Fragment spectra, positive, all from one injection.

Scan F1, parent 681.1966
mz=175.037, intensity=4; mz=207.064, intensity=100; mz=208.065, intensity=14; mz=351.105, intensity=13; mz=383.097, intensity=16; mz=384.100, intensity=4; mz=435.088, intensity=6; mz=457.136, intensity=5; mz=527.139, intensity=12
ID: Best ion formula, uncertain: C31H37O17+. Estimated probability 0.81. Retention time: 493 s.
Annotated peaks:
175.037 C10H7O3+
207.064 C11H11O4+
383.097 C17H19O10+
435.088 C20H19O11+
527.139 C23H27O14+

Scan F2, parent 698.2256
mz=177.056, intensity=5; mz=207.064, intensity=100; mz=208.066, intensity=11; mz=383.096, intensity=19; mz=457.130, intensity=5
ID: Best ion formula, uncertain: C31H40NO17+. This ion alone may not settle the call. Estimated probability 0.75. Retention time: 493 s.
Annotated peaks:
207.064 C11H11O4+
383.096 C17H19O10+
457.130 C20H25O12+

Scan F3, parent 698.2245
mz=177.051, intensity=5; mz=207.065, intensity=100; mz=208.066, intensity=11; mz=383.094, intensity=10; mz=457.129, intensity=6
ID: Best ion formula, uncertain: C31H40NO17+. This ion alone may not settle the call. Estimated probability 0.74. Retention time: 494 s.
Annotated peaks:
207.065 C11H11O4+
457.129 C20H25O12+

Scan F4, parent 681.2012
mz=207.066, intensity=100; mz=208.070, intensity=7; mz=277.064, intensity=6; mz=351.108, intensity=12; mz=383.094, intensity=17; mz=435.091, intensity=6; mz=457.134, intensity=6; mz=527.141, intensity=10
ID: Best ion formula, uncertain: C31H37O17+. A better scan would help confirm this. Estimated probability 0.79. Retention time: 494 s.
Annotated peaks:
207.066 C11H11O4+
351.108 C17H19O8+
383.094 C17H19O10+
435.091 C20H19O11+
527.141 C23H27O14+

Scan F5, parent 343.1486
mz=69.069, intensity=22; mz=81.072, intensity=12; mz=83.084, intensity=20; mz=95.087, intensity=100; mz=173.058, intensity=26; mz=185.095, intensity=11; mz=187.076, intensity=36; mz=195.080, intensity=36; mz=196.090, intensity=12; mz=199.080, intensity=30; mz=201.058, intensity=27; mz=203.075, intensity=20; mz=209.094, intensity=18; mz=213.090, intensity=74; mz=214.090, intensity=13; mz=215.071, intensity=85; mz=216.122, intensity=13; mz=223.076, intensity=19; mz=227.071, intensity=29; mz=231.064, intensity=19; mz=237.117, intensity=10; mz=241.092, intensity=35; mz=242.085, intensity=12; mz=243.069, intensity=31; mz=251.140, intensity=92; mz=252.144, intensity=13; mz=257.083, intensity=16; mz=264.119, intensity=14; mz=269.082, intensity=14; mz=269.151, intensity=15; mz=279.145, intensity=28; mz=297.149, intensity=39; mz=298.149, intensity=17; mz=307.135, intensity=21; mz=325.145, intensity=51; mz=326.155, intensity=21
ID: Best ion formula, uncertain: C15H23N2O7+. The call may need more than this one scan. Estimated probability 0.51. Retention time: 763 s.
Annotated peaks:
69.069 C5H9+
83.084 C6H11+
95.087 C7H11+
173.058 C11H9O2+
185.095 C13H13O+
187.076 C12H11O2+
195.080 C14H11O+
199.080 C6H15O7+
209.094 C10H13N2O3+
213.090 C14H13O2+
214.090 C6H16NO7+
215.071 C13H11O3+
216.122 C10H18NO4+
227.071 C14H11O3+
231.064 C13H11O4+
251.140 C13H19N2O3+ (loss of C2H4O4)
269.151 C13H21N2O4+ (loss of C2H2O3)

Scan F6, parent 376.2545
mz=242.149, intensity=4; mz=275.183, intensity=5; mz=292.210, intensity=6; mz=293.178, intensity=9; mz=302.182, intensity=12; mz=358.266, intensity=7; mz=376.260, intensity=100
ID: Tentatively CC(C)(C)C(=O)Nc1cc(NC(=O)C(C)(C)C)cc(NC(=O)C(C)(C)C)c1 (C21H33N3O3, [M+H]+). A better scan would help confirm this. Estimated probability 0.56. Retention time: 767 s.
Ranked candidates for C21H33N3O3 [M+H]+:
CC(C)(C)C(=O)Nc1cc(NC(=O)C(C)(C)C)cc(NC(=O)C(C)(C)C)c1: 56%
something else: 44%
Annotated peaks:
242.149 C11H20N3O3+
302.182 C17H24N3O2+ (loss of C4H10O)
376.260 precursor

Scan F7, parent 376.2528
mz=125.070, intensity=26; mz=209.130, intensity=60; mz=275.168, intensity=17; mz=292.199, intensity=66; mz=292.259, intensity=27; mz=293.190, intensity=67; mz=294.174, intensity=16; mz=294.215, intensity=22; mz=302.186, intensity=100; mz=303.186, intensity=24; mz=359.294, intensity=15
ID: Best ion formula, uncertain: C21H34N3O3+. Estimated probability 0.63. Retention time: 767 s.
Ranked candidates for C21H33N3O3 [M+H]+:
CC(C)(C)C(=O)Nc1cc(NC(=O)C(C)(C)C)cc(NC(=O)C(C)(C)C)c1: 43%
CC(C)CC(=O)Nc1cc(NC(=O)C(C)(C)C)cc(NC(=O)C(C)(C)C)c1: 4%
something else: 53%
Annotated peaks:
125.070 C6H9N2O+
209.130 C11H17N2O2+
292.199 C16H26N3O2+ (loss of C5H8O)
294.215 C16H28N3O2+ (loss of C5H6O)
302.186 C17H24N3O2+ (loss of C4H10O)

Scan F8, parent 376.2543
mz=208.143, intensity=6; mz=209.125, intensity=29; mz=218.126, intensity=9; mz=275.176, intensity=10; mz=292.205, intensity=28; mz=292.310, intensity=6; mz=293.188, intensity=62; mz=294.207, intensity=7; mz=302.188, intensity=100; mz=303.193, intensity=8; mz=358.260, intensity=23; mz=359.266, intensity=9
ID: Best ion formula, uncertain: C21H34N3O3+. Retention time: 768 s.

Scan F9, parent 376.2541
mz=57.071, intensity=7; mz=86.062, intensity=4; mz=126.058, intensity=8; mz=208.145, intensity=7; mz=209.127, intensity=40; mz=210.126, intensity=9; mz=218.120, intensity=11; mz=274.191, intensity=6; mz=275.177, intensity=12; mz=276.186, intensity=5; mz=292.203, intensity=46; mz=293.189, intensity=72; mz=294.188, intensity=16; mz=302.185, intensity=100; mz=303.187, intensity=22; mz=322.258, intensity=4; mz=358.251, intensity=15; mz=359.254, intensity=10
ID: Likely CC(C)(C)C(=O)Nc1cc(NC(=O)C(C)(C)C)cc(NC(=O)C(C)(C)C)c1 (C21H33N3O3, [M+H]+). Estimated probability 0.75. Retention time: 769 s.
Ranked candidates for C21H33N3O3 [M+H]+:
CC(C)(C)C(=O)Nc1cc(NC(=O)C(C)(C)C)cc(NC(=O)C(C)(C)C)c1: 75%
something else: 25%
Annotated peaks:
57.071 C4H9+
86.062 C4H8NO+
208.145 C11H18N3O+
209.127 C11H17N2O2+
218.120 C13H16NO2+
274.191 C16H24N3O+
275.177 C16H23N2O2+
294.188 C20H24NO+ (loss of CH10N2O2)
302.185 C17H24N3O2+ (loss of C4H10O)
358.251 C21H32N3O2+ (loss of H2O)

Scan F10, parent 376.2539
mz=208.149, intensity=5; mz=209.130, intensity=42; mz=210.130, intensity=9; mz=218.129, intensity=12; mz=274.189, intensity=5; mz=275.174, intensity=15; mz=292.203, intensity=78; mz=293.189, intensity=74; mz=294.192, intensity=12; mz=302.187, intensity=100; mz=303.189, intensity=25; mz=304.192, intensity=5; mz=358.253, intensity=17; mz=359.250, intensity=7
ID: Likely CC(C)(C)C(=O)Nc1cc(NC(=O)C(C)(C)C)cc(NC(=O)C(C)(C)C)c1 (C21H33N3O3, [M+H]+). Estimated probability 0.75. Retention time: 772 s.
Ranked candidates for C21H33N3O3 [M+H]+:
CC(C)(C)C(=O)Nc1cc(NC(=O)C(C)(C)C)cc(NC(=O)C(C)(C)C)c1: 75%
something else: 25%
Annotated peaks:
209.130 C11H17N2O2+
218.129 C12H16N3O+
274.189 C16H24N3O+
275.174 C16H23N2O2+
302.187 C17H24N3O2+ (loss of C4H10O)

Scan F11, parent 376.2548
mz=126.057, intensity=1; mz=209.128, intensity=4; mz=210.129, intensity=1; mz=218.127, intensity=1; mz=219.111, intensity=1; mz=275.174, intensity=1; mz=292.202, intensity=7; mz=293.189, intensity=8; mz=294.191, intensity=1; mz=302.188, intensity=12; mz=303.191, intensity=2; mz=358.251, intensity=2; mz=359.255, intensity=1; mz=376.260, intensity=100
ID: Likely CC(C)(C)C(=O)Nc1cc(NC(=O)C(C)(C)C)cc(NC(=O)C(C)(C)C)c1 (C21H33N3O3, [M+H]+). Likely class: Benzene and substituted derivatives. Estimated probability 0.75. Retention time: 773 s.
Ranked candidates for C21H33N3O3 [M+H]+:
CC(C)(C)C(=O)Nc1cc(NC(=O)C(C)(C)C)cc(NC(=O)C(C)(C)C)c1: 75%
something else: 25%
Annotated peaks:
209.128 C11H17N2O2+
218.127 C12H16N3O+
219.111 C12H15N2O2+
275.174 C16H23N2O2+
302.188 C17H24N3O2+ (loss of C4H10O)
358.251 C21H32N3O2+ (loss of H2O)
376.260 precursor

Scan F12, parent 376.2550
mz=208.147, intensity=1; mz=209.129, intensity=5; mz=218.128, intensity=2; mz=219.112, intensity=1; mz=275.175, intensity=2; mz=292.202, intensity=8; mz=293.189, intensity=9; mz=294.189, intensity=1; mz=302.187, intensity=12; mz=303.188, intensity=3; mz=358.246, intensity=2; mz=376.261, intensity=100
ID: Likely CC(C)(C)C(=O)Nc1cc(NC(=O)C(C)(C)C)cc(NC(=O)C(C)(C)C)c1 (C21H33N3O3, [M+H]+). Likely class: Benzene and substituted derivatives. Estimated probability 0.76. Retention time: 773 s.
Ranked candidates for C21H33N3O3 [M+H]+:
CC(C)(C)C(=O)Nc1cc(NC(=O)C(C)(C)C)cc(NC(=O)C(C)(C)C)c1: 76%
something else: 24%
Annotated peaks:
209.129 C11H17N2O2+
218.128 C12H16N3O+
219.112 C12H15N2O2+
275.175 C16H23N2O2+
302.187 C17H24N3O2+ (loss of C4H10O)
358.246 C21H32N3O2+ (loss of H2O)
376.261 precursor

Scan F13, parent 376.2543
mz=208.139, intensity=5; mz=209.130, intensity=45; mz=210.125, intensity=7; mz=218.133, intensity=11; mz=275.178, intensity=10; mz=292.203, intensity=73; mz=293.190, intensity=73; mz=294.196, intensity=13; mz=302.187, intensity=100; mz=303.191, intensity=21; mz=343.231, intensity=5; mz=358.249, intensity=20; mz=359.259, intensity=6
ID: Best ion formula, uncertain: C21H34N3O3+. Estimated probability 0.63. Retention time: 774 s.
Ranked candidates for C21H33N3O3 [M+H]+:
CC(C)(C)C(=O)Nc1cc(NC(=O)C(C)(C)C)cc(NC(=O)C(C)(C)C)c1: 43%
CC(C)CC(=O)Nc1cc(NC(=O)C(C)(C)C)cc(NC(=O)C(C)(C)C)c1: 4%
something else: 53%
Annotated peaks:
209.130 C11H17N2O2+
302.187 C17H24N3O2+ (loss of C4H10O)
358.249 C21H32N3O2+ (loss of H2O)

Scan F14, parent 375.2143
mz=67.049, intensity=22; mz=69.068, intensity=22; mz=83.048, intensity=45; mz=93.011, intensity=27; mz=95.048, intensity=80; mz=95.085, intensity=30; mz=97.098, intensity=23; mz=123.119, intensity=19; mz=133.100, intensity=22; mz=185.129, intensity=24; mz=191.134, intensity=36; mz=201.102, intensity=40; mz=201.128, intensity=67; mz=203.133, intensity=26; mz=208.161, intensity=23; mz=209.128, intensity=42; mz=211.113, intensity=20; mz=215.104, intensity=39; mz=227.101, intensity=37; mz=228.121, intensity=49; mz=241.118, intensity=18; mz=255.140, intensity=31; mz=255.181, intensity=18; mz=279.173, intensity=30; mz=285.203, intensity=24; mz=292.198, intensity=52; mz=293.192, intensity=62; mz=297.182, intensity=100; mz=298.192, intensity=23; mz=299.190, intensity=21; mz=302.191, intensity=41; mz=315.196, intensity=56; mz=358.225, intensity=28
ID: Tentatively Forskolin, C=CC1(C)CC(=O)C2(O)C(C)(O1)C(OC(C)=O)C(O)C1C(C)(C)CCC(O)C12C or a related isomer (C22H34O7, [M+H-2H2O]+). Likely class: Prenol lipids. A better scan would help confirm this. Estimated probability 0.66. Retention time: 791 s.
Ranked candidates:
Forskolin, C=CC1(C)CC(=O)C2(O)C(C)(O1)C(OC(C)=O)C(O)C1C(C)(C)CCC(O)C12C as [M+H-2H2O]+: 34%
C=CC1(C)CC(=O)C2(O)C(C)(O1)C(OC(C)=O)C=C1C(C)(C)CCC(O)C12C as [M+H-H2O]+: 13%
Isoforskolin, C=CC1(C)CC(=O)C2(O)C(C)(O1)C(O)C(OC(C)=O)C1C(C)(C)CCC(O)C12C as [M+H-2H2O]+: 10%
something else: 43%
Annotated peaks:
69.068 C5H9+
83.048 C5H7O+
95.048 C6H7O+
95.085 C7H11+
133.100 C10H13+
201.128 C14H17O+
211.113 C15H15O+
215.104 C14H15O2+
255.140 C17H19O2+
279.173 C20H23O+ (loss of C2H8O4)
293.192 C21H25O+ (loss of CH6O4)
297.182 C20H25O2+ (loss of C2H6O3)
315.196 C20H27O3+ (loss of C2H4O2)

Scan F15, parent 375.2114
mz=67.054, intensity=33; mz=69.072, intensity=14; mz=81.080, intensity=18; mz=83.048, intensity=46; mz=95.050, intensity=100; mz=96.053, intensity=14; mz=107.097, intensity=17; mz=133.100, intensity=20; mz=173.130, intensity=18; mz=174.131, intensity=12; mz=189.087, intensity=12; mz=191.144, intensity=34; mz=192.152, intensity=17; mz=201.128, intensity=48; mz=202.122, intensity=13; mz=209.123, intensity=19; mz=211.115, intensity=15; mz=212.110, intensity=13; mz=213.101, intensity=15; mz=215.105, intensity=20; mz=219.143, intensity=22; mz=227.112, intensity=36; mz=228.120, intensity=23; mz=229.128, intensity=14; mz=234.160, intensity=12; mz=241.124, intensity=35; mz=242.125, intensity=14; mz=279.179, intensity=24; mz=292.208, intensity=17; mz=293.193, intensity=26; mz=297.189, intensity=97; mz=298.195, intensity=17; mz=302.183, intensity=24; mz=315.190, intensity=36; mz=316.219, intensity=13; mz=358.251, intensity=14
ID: Composition C22H31O5+; not identified further. A better scan would help confirm this. Much of the strong signal is not assigned to this ion. Retention time: 792 s.

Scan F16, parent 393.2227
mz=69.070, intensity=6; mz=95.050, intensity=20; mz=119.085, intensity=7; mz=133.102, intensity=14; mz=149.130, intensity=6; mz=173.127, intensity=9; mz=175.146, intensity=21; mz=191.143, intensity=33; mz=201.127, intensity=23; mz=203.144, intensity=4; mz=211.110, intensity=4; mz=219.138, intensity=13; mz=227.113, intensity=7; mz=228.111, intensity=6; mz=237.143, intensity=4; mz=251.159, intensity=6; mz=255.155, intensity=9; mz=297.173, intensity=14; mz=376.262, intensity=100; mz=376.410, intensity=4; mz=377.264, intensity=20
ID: Best ion formula, uncertain: C22H33O6+. This ion alone may not settle the call. Estimated probability 0.68. Retention time: 793 s.
Annotated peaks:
69.070 C5H9+
95.050 C6H7O+
119.085 C9H11+
133.102 C10H13+
175.146 C13H19+
191.143 C13H19O+
201.127 C14H17O+
203.144 C14H19O+
211.110 C15H15O+
219.138 C14H19O2+
297.173 C16H25O5+ (loss of C6H8O)

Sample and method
Sample origin: Eremophila rhegos
Acquired on: micrOTOF-Q II
Setting: eremean
Material: leaf extract
Phylogenetic clade: h10
Data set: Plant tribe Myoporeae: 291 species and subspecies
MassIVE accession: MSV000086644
